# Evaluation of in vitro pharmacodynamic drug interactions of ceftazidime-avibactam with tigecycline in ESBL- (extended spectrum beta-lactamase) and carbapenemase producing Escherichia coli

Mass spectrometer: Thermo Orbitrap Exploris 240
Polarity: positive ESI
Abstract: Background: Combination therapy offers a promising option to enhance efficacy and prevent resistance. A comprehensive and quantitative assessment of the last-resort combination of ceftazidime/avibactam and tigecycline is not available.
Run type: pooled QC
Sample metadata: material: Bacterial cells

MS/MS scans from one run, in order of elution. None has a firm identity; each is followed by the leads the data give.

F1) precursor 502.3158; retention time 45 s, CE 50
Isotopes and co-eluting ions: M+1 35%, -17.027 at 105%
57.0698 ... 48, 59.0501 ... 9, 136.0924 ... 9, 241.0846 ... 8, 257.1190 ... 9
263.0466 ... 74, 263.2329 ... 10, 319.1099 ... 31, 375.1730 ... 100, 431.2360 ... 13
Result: Tentative composition C29H44NO6+. This scan alone may not settle the call. Some main peaks are unassigned, so the spectrum may be mixed.

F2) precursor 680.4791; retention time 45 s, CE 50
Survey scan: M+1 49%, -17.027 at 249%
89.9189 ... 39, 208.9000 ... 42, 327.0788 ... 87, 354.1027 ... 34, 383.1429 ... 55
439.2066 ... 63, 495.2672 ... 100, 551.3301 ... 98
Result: Composition C42H67NO4P+; not identified further. This ion alone may not settle the call.

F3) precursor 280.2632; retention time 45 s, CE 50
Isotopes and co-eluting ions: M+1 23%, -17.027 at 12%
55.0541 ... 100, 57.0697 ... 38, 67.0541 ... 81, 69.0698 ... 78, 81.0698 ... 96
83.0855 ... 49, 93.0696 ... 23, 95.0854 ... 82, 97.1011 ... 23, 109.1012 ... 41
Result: Peaks explained: 95.0854 C7H11+, 81.0698 C6H9+, 67.0541 C5H7+, 55.0541 C4H7+. A weak lead: FA 18:2 amide, C18H33NO, [M+H]+.
